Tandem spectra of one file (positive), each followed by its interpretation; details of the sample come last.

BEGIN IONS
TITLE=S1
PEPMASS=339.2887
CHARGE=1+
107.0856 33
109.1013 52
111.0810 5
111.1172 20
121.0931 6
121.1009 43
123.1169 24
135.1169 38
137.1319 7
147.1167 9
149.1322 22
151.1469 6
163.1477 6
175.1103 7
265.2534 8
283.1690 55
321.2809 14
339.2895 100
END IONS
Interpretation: Low-mass fragments fit 163.1477 C12H19+, 149.1322 C11H17+, 137.1319 C10H17+, 135.1169 C10H15+, 123.1169 C9H15+, 111.1172 C8H15+, 111.0810 C7H11O+, 109.1013 C8H13+, 107.0856 C8H11+. RT = 394 s

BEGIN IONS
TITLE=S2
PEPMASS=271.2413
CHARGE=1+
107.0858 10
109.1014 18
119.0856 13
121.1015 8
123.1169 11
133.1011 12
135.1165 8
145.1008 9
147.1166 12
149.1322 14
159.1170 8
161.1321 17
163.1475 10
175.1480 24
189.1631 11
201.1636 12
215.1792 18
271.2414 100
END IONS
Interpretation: Low-mass fragments fit 163.1475 C12H19+, 161.1321 C12H17+, 159.1170 C12H15+, 149.1322 C11H17+, 147.1166 C11H15+, 145.1008 C11H13+, 135.1165 C10H15+, 133.1011 C10H13+, 123.1169 C9H15+, 119.0856 C9H11+, 109.1014 C8H13+, 107.0858 C8H11+. RT = 413 s

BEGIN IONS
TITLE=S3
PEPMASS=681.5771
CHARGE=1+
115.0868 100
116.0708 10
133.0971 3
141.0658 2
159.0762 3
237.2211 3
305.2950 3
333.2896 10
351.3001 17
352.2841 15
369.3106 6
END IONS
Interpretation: Low-mass fragments fit 116.0708 C5H10NO2+, 115.0868 C5H11N2O+. RT = 442 s

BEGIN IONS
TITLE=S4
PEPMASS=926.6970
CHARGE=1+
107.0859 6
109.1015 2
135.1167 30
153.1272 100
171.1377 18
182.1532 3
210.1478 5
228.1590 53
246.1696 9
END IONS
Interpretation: Low-mass fragments fit 171.1377 C10H19O2+, 153.1272 C10H17O+, 135.1167 C10H15+, 107.0859 C8H11+. RT = 434 s

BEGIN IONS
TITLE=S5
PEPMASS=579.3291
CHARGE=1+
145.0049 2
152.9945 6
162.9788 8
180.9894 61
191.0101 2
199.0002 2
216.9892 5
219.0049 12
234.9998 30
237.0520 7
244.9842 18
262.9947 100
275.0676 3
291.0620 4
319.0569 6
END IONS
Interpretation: Unknown. RT = 405 s

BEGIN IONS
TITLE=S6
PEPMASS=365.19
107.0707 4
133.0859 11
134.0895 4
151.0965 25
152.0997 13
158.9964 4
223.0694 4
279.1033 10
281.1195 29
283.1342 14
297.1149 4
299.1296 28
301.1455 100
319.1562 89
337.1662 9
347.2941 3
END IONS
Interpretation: Low-mass fragments fit 151.0965 C6H15O4+, 133.0859 C6H13O3+. RT = 381 s

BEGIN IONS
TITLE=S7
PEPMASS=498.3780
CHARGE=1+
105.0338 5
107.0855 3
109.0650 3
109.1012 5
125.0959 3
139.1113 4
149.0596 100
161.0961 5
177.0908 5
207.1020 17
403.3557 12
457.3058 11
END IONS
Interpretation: No confident match or formula. RT = 439 s

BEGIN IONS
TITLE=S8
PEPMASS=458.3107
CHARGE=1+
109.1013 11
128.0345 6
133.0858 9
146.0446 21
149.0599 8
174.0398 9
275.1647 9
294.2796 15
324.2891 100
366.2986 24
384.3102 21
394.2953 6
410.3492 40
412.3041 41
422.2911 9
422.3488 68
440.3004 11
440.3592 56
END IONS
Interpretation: Low-mass fragments fit 133.0858 C6H13O3+, 128.0345 C5H6NO3+, 109.1013 C8H13+. RT = 387 s

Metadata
Organisms in the study include: Homo sapiens, Felis catus
Instrument: qExactive
This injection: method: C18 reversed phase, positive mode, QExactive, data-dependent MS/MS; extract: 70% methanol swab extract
Data set: Fermentation Festival Samples GNPS
Accession: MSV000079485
